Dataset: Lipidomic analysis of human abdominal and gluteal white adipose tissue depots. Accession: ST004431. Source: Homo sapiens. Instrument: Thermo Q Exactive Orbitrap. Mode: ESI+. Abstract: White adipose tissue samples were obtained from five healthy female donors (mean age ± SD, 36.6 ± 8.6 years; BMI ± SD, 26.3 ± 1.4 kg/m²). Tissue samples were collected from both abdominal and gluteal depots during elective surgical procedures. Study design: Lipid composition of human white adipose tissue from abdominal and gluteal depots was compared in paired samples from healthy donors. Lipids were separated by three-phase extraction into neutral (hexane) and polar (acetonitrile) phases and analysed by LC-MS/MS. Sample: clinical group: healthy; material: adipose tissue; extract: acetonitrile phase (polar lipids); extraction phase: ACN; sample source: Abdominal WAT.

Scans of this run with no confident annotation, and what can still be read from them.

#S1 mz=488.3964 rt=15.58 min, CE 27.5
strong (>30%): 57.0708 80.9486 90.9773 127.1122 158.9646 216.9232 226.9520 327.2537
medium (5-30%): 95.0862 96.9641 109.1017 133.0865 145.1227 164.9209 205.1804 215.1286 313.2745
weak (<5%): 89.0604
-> Tentative composition C27H54NO6+. The spectrum may be mixed.

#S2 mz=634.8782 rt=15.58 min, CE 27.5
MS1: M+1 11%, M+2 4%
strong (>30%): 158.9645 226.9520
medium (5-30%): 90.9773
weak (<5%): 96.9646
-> Reads as inorganic or metal-containing ion.

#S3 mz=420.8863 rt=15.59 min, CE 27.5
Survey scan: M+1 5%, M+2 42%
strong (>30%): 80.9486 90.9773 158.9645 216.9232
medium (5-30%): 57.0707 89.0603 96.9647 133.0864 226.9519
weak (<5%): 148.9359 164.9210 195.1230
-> Reads as inorganic or metal-containing ion.

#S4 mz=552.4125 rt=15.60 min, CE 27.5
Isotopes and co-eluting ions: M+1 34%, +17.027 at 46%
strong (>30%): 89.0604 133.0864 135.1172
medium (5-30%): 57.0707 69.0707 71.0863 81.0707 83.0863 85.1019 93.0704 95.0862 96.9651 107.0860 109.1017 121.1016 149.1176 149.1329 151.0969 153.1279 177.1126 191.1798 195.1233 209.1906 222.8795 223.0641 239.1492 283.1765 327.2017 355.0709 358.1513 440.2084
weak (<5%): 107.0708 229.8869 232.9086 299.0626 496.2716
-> Tentative composition C28H58NO9+.

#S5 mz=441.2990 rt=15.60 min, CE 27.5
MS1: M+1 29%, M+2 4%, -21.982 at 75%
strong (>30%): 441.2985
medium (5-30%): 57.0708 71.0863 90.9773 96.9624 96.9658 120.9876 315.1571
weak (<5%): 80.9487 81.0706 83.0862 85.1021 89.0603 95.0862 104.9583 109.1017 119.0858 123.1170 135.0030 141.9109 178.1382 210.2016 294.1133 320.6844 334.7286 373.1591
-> The ion is C26H42NaO4+. Another ion of the same compound would help confirm this.

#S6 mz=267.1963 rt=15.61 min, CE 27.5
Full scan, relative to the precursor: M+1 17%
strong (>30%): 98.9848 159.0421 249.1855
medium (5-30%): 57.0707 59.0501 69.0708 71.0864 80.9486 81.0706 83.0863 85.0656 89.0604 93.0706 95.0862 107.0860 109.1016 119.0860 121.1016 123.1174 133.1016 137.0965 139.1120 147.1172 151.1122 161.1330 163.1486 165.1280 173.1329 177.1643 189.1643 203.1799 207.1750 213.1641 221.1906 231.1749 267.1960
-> Mass differences fit H2O to 249.1855, 2 H2O to 231.1749, 3 H2O to 213.1641, CH2O2 + H2O to 203.1799. The ion is C16H27O3+.

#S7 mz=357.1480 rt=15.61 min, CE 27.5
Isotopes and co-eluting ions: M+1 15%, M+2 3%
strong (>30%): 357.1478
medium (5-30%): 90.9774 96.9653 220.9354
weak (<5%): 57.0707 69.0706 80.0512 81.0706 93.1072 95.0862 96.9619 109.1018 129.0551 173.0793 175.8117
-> By mass alone: 129.0551 C6H9O3+, 109.1018 C8H13+, 81.0706 C6H9+. No confident formula. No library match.

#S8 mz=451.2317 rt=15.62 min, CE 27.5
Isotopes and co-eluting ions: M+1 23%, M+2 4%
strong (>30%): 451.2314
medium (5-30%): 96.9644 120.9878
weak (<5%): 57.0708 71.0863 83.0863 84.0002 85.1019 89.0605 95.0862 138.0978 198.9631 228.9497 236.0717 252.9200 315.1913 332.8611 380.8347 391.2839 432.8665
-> The ion is C22H36NaO8+. Another ion of the same compound would help confirm this.

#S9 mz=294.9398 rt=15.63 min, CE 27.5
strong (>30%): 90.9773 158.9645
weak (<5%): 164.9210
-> Reads as inorganic or metal-containing ion. This scan alone may not settle the call. The spectrum may be mixed.

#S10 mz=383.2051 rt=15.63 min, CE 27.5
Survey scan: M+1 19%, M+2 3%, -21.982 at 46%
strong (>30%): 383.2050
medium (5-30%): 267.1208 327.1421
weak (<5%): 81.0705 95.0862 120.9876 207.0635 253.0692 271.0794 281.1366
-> Mass differences fit C4H8 to 327.1421. Likely Tributyl citrate, CCCCOC(=O)CC(O)(CC(=O)OCCCC)C(=O)OCCCC (C18H32O7, [M+Na]+). Likely class: Carboxylic acids and derivatives.
Possible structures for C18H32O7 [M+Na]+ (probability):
Tributyl citrate, CCCCOC(=O)CC(O)(CC(=O)OCCCC)C(=O)OCCCC: 89%
tris(2-methylpropyl) 2-hydroxypropane-1,2,3-tricarboxylate, CC(C)COC(=O)CC(O)(CC(=O)OCC(C)C)C(=O)OCC(C)C: 6%
other: 5%

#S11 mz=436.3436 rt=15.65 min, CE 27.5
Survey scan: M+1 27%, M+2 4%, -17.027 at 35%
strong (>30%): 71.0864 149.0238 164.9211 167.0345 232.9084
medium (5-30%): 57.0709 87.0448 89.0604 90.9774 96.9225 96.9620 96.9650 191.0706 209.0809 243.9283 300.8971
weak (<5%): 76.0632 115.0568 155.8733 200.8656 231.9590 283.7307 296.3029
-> [M+NH4]+ of C26H42O4; a weak lead is Diisononyl phthalate, CC(C)CCCCCCOC(=O)c1ccccc1C(=O)OCCCCCCC(C)C or something close to it. This scan alone may not settle the call.
Possible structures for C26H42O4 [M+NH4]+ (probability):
Diisononyl phthalate, CC(C)CCCCCCOC(=O)c1ccccc1C(=O)OCCCCCCC(C)C: 27%
Dinonyl phthalate, CCCCCCCCCOC(=O)c1ccccc1C(=O)OCCCCCCCCC: 5%
Octyl decyl phthalate, CCCCCCCCCCOC(=O)c1ccccc1C(=O)OCCCCCCCC: 3%
other: 65%

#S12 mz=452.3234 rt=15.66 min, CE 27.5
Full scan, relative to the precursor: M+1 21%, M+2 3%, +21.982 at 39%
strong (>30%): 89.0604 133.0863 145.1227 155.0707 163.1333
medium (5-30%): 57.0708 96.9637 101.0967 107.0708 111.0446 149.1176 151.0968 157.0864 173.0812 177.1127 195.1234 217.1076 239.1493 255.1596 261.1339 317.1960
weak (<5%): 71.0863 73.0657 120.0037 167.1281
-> Likely Bis[2-(2-butoxyethoxy)ethyl] hexandioate, CCCCOCCOCCOC(=O)CCCCC(=O)OCCOCCOCCCC (C22H42O8, [M+NH4]+).
Possible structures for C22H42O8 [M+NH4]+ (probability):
Bis[2-(2-butoxyethoxy)ethyl] hexandioate, CCCCOCCOCCOC(=O)CCCCC(=O)OCCOCCOCCCC: 72%
other: 28%

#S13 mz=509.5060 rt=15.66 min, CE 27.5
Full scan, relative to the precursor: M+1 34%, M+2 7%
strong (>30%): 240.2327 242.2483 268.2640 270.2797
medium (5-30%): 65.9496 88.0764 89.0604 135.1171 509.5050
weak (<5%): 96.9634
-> Tentative composition C32H65N2O2+. This spectrum alone may not be enough to confirm it.
Possible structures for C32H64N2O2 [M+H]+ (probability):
N-[2-(tetradecanoylamino)ethyl]hexadecanamide, CCCCCCCCCCCCCCCC(=O)NCCNC(=O)CCCCCCCCCCCCC: 27%
other: 73%

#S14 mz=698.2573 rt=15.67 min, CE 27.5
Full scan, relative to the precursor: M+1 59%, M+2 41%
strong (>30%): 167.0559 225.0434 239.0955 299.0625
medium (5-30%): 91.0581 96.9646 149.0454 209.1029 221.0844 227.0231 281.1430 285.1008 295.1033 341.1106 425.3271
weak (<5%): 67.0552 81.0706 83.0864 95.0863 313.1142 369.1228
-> Reads as siloxane background ion.

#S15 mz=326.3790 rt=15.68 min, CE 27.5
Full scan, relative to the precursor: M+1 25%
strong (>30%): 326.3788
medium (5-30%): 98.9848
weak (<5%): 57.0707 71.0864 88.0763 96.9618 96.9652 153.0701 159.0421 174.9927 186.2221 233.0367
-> Tentative composition C22H48N+.

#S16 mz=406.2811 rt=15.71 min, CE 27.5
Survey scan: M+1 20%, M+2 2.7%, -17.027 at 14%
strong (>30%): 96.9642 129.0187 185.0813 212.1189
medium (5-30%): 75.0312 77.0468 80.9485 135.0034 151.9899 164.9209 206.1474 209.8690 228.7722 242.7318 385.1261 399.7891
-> The ion is C20H40NO7+. This scan alone may not settle the call. Much of the strong signal is not assigned to this ion.
